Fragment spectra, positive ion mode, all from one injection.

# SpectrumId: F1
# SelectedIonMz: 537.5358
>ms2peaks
282.2781   100 = C18H36NO+
537.5328   74 = C34H69N2O2+ precursor
299.3064   43 = C18H39N2O+
281.2768   13
300.3008   11
305.1680   8
300.3342   8
281.3037   8
535.4303   8
282.2130   7
308.9955   7
489.0689   7
280.1370   6
361.1950   6
Result: Tentatively N-[2-(hexadecanoylamino)ethyl]hexadecanamide, CCCCCCCCCCCCCCCC(=O)NCCNC(=O)CCCCCCCCCCCCCCC or a related isomer (C34H68N2O2, [M+H]+). Class: Fatty Acyls. This scan alone may not settle the call. Eluted at 8.4 min.
Chance of each structure for C34H68N2O2 [M+H]+: N-[2-(hexadecanoylamino)ethyl]hexadecanamide, CCCCCCCCCCCCCCCC(=O)NCCNC(=O)CCCCCCCCCCCCCCC (0.63); not listed (0.37)

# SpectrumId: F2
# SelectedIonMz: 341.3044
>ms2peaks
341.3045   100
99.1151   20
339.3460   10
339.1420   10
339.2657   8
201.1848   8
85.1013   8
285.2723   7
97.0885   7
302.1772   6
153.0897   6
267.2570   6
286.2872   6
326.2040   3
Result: Tentative composition C21H41O3+. This scan alone may not settle the call. Eluted at 7.8 min.

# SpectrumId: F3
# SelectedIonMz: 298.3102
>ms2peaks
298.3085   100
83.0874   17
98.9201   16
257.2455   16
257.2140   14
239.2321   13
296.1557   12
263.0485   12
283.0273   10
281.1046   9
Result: Tentative composition C19H40NO+. This scan alone may not settle the call. Eluted at 8.3 min.

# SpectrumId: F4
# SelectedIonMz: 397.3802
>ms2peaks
338.3424   100 = C22H44NO+ (loss of C2H5NO)
339.3456   32
322.3147   11
116.1029   11
121.0930   11
151.1495   9 = C11H19+
321.3093   9
108.0818   9 = C7H10N+
101.0943   9 = C6H13O+
379.3064   9
304.2880   8
395.2945   8
97.0992   8 = C7H13+
379.2423   8
Result: Tentative composition C24H49N2O2+. This scan alone may not settle the call. Eluted at 8.4 min.
Chance of each structure for C24H48N2O2 [M+H]+: N-(20-acetamidoicosyl)acetamide, CC(=O)NCCCCCCCCCCCCCCCCCCCCNC(C)=O (0.08); CCCCCCCCCCCCCCCCCC(=O)NCCCCNC(C)=O (in silico) (0.06); not listed (0.86)

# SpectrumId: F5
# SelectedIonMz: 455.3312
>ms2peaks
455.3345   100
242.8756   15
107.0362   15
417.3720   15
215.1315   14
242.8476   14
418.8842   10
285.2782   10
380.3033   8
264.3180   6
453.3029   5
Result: Tentative composition C24H48NaO6+. This ion alone may not settle the call. Eluted at 7.5 min.

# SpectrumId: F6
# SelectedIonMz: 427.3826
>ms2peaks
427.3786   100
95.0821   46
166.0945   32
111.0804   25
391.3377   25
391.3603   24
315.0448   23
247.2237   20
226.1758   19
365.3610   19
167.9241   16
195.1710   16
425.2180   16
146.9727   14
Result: Precursor loses 2 H2O to 391.3603. Formula: undetermined. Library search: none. Eluted at 8.3 min.

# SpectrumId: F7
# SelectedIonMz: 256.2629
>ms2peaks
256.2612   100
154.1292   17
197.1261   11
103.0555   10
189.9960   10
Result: Tentative composition C16H34NO+. Eluted at 8.0 min.

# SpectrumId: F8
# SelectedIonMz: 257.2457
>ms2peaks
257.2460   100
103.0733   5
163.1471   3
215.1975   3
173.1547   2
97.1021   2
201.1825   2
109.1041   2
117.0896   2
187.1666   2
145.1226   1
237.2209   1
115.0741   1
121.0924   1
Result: Tentative composition C16H33O2+. Eluted at 7.6 min.

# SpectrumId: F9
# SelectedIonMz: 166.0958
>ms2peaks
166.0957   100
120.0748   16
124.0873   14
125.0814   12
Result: Tentative composition C8H12N3O+. This scan alone may not settle the call. Eluted at 8.2 min.

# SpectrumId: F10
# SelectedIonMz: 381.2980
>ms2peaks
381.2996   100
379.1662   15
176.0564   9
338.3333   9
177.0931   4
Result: Tentative composition C21H42NaO4+. This ion alone may not settle the call. Eluted at 7.8 min.

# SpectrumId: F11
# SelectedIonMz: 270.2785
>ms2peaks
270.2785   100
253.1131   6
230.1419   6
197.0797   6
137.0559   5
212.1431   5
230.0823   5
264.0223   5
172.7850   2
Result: Tentative composition C17H36NO+. This scan alone may not settle the call. Eluted at 8.3 min.

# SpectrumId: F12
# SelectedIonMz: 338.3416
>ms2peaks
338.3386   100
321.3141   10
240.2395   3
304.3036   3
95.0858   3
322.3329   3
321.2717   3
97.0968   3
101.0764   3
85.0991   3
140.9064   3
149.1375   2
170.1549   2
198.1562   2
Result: A weak lead: FA 22:1 amide, C22H43NO, [M+H]+. Eluted at 8.4 min.

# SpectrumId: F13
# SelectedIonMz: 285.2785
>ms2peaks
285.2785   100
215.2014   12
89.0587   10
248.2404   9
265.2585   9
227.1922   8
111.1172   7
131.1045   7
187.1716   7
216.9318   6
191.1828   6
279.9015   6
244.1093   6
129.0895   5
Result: Composition C18H37O2+; not identified further. Eluted at 8.3 min.

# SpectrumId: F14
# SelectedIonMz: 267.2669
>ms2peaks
95.0849   100 = C7H11+
85.0989   39
97.1041   38
111.1183   36 = C8H15+
109.1028   32 = C8H13+
99.1176   22 = C7H15+
83.0875   21
123.0832   19
85.0670   15
109.0849   14
221.2188   13
123.1187   12
108.9962   7
113.1495   5
Result: Composition C18H35O+; not identified further. This scan alone may not settle the call. Eluted at 8.2 min.

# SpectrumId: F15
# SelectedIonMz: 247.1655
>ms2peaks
124.0871   100 = C6H10N3+
247.1677   44 = C12H19N6+ precursor
190.0863   11
107.9659   11
206.1353   10
124.8586   5
Result: Composition C12H19N6+; not identified further. This scan alone may not settle the call. Eluted at 7.9 min.

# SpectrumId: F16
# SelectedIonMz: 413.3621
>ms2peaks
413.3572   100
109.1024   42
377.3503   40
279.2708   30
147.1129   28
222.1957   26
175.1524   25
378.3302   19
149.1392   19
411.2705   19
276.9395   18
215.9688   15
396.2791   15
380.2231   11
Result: By mass alone: 149.1392 C5H17N4O+, 109.1024 C8H13+. Formula: undetermined. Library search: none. Eluted at 8.1 min.

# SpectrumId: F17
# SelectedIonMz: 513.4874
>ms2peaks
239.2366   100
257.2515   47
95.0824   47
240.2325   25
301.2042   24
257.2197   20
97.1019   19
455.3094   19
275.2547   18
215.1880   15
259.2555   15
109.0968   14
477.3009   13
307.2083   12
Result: Tentative composition C32H65O4+. Some main peaks are unassigned, so the spectrum may be mixed. Eluted at 7.7 min.

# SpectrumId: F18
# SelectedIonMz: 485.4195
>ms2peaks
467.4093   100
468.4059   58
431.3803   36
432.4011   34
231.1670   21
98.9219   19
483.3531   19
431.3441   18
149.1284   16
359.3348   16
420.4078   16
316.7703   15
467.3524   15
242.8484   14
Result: Tentative composition C29H57O5+. Some main peaks are unassigned, so the spectrum may be mixed. Eluted at 8.1 min.

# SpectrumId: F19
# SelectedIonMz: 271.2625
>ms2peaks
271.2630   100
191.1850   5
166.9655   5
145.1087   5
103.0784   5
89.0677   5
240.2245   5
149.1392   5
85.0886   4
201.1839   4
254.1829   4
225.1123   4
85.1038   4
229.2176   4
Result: Tentative composition C17H35O2+. Eluted at 7.9 min.

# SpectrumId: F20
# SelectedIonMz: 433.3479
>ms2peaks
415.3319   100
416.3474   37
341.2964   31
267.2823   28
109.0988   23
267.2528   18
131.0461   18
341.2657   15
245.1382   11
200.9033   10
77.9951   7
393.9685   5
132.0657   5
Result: Tentative composition C24H49O6+. This scan alone may not settle the call. Eluted at 7.5 min.

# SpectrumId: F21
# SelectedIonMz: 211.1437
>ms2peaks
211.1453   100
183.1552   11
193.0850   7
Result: Composition C11H19N2O2+; not identified further. This scan alone may not settle the call. Eluted at 8.1 min.

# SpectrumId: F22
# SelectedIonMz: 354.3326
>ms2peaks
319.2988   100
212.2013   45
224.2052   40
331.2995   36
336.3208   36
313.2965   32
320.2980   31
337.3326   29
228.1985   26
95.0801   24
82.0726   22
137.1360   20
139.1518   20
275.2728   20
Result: Precursor loses H2O to 336.3208, H2O + NH3 to 319.2988. Formula: undetermined. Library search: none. Eluted at 7.4 min.

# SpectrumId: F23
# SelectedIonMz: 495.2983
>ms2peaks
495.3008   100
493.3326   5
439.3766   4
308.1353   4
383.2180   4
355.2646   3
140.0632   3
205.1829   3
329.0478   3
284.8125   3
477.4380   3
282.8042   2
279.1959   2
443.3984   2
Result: Composition C29H45NaO3P+; not identified further. This ion alone may not settle the call. Eluted at 8.5 min.

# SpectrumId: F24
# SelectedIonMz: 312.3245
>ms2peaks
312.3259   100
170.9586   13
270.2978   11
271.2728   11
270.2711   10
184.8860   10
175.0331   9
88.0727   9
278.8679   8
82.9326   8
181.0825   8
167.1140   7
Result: Tentative composition C20H42NO+. This scan alone may not settle the call. Eluted at 8.1 min.

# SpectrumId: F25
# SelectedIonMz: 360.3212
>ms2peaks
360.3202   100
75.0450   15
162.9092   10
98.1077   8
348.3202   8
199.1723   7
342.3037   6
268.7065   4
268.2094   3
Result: Composition C22H43NNaO+; not identified further. This ion alone may not settle the call. Eluted at 8.4 min.

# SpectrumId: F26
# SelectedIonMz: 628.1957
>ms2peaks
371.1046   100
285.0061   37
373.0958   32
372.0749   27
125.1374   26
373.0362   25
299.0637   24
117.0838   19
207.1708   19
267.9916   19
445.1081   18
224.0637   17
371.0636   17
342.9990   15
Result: Reads as siloxane background ion. This scan alone may not settle the call. Eluted at 8.3 min.

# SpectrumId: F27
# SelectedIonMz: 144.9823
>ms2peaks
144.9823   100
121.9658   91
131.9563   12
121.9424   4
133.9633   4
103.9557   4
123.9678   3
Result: Composition C5H2N2NaS+; not identified further. This scan alone may not settle the call. Some main peaks are unassigned, so the spectrum may be mixed. Eluted at 8.1 min.

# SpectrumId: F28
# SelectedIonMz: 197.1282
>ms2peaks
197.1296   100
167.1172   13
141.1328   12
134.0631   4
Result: Tentative composition C10H17N2O2+. Eluted at 8.4 min.

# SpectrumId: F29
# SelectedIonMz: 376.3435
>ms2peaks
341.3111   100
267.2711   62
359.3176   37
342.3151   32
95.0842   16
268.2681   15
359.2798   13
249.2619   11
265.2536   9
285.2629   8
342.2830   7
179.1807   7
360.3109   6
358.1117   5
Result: Tentative composition C21H46NO4+. This scan alone may not settle the call. Eluted at 7.9 min.

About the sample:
Source: Staphylococcus epidermidis
Mass spectrometer: maXis
Preparation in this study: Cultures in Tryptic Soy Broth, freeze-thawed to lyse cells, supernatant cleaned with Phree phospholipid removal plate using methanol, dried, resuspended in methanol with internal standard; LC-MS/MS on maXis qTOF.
Sample metadata: setting: healthy human skin isolate; material: bacterial culture supernatant extract; extract: methanol; medium: Tryptic Soy Broth
Title: Staphylococcus healthy skin isolates
